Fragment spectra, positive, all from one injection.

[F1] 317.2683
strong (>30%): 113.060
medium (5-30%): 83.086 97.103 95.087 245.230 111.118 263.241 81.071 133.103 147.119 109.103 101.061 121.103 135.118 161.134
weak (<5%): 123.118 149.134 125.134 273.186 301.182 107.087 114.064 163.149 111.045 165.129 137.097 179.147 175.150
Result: Tentative composition C18H37O4+. This ion alone may not settle the call. tR 4.7 min.

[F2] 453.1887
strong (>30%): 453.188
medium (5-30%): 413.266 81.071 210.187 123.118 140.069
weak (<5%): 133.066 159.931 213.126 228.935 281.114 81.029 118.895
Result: Tentative composition C24H30NaO7+. This ion alone may not settle the call. tR 4.7 min.

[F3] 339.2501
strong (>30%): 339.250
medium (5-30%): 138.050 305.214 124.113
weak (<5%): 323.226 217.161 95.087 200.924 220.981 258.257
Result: The ion is C18H36NaO4+. This scan alone may not settle the call. tR 4.7 min.

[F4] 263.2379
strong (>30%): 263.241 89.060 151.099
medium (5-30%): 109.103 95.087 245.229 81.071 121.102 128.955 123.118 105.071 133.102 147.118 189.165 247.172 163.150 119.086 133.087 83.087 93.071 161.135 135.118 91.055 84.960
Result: Losses from the precursor: H2O to 245.229. Formula: undetermined. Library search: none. tR 4.7 min.

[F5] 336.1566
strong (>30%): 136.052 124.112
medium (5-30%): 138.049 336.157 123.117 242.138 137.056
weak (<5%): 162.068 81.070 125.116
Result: Tentative composition C15H27ClNO5+. Estimated probability 0.50. tR 4.7 min.
Fragment ions: 123.117 = C9H15+; 124.112 = C8H14N+; 136.052 = C5H11ClNO+; 336.157 = C15H27ClNO5+ precursor
Chance of each structure for C15H26ClNO5 [M+H]+: 0.15 CC1(C)CC(OC(=O)CCC(=O)O)CC(C)(C)N1OCCCl (in silico); 0.85 not listed

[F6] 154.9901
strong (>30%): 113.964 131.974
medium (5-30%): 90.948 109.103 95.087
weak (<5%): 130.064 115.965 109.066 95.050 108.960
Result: Reads as iron adduct ion (FeC4H7N2O+). Estimated probability 0.92. tR 4.8 min.

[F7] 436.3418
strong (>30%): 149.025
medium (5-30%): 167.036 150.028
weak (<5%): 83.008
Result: The ion is C26H46NO4+. This scan alone may not settle the call. tR 4.8 min.

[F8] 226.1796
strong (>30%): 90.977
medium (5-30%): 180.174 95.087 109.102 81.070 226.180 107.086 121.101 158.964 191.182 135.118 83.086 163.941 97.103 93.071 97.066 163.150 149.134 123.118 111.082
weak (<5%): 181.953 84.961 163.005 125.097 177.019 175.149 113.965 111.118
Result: Tentative composition C13H24NO2+. Some main peaks are unassigned, so the spectrum may be mixed. tR 4.8 min.

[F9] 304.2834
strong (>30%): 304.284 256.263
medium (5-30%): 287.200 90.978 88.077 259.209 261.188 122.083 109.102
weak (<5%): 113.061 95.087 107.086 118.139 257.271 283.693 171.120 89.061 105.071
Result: The ion is C17H38NO3+. This scan alone may not settle the call. tR 4.8 min.

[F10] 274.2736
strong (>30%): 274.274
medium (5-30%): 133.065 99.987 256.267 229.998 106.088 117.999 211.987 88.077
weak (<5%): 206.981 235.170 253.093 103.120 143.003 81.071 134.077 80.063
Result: The ion is C16H36NO2+. tR 4.8 min.

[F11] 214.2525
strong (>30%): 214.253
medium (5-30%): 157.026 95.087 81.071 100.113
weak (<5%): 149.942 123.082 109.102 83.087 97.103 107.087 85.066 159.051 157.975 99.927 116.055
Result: Tentative composition C14H32N+. tR 4.8 min.

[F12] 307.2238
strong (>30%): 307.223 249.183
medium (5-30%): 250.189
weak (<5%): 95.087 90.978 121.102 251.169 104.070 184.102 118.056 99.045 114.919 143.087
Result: Tentative composition C17H32NaO3+. Estimated probability 0.55. tR 4.8 min.
Fragment ions: 95.087 = C7H11+; 121.102 = C9H13+ (C8H19NaO3 lost); 249.183 = C14H26NaO2+ (C3H6O lost); 307.223 = C17H32NaO3+ precursor

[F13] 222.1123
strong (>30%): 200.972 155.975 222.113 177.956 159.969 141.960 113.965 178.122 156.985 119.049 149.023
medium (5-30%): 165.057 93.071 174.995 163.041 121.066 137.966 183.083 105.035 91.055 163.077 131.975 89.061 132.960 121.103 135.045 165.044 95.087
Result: Tentative composition C12H16NO3+. This scan alone may not settle the call. Some main peaks are unassigned, so the spectrum may be mixed. tR 4.8 min.

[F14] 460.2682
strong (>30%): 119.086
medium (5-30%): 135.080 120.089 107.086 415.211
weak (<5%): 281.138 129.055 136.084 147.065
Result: Tentative composition C26H38NO6+. This scan alone may not settle the call. Estimated probability 0.86. tR 4.9 min.
Fragment ions: 107.086 = C8H11+; 119.086 = C9H11+; 135.080 = C9H11O+

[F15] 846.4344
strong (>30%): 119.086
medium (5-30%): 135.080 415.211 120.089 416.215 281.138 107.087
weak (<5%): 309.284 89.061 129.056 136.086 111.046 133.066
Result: By mass alone: 135.080 C9H11O+, 119.086 C9H11+. Formula: undetermined. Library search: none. tR 4.9 min.

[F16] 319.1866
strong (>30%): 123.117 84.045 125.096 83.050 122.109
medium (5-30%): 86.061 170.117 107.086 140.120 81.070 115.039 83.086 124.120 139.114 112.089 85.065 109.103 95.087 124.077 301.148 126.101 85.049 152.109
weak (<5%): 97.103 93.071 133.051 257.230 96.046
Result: Tentative composition C14H27N2O6+. This ion alone may not settle the call. Estimated probability 0.74. tR 4.9 min.
Fragment ions: 81.070 = C6H9+; 83.050 = C5H7O+; 83.086 = C6H11+; 84.045 = C4H6NO+; 85.065 = C5H9O+; 86.061 = C4H8NO+; 107.086 = C8H11+; 115.039 = C5H7O3+; 123.117 = C9H15+ (C5H12N2O6 lost); 125.096 = C8H13O+ (C6H14N2O5 lost); 170.117 = C9H16NO2+ (C5H11NO4 lost)

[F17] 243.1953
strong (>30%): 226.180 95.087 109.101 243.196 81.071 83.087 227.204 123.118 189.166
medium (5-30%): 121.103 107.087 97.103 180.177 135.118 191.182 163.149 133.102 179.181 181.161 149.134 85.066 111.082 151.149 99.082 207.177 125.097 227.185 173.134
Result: Likely formula C14H26O3 ([M+H]+, ion C14H27O3+). tR 4.9 min.

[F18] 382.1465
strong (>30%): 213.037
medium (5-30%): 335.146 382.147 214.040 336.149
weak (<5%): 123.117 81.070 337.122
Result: Tentative composition C16H25NNaO8+. Estimated probability 0.64. tR 5.0 min.
Fragment ions: 123.117 = C9H15+; 213.037 = C7H10NaO6+ (C9H15NO2 lost); 382.147 = C16H25NNaO8+ precursor

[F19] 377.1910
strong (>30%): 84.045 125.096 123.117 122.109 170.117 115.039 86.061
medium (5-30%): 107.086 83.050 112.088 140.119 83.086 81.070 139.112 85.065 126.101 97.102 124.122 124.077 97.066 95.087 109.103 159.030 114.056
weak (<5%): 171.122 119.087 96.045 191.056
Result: Tentative composition C16H29N2O8+. The call may need more than this one scan. Estimated probability 0.55. tR 5.0 min.
Fragment ions: 81.070 = C6H9+; 83.050 = C5H7O+; 83.086 = C6H11+; 84.045 = C4H6NO+; 85.065 = C5H9O+; 86.061 = C4H8NO+; 96.045 = C5H6NO+; 107.086 = C8H11+; 115.039 = C5H7O3+; 119.087 = C9H11+; 123.117 = C9H15+; 124.077 = C7H10NO+; 125.096 = C8H13O+; 139.112 = C9H15O+; 170.117 = C9H16NO2+

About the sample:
Listed for the study as a whole: Homo sapiens, environmental samples
MS platform: Orbitrap (Q-Exactive)
Preparation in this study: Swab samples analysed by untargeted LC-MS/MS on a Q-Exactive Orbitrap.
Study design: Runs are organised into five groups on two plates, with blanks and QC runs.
Sample metadata: material: swab
Accession: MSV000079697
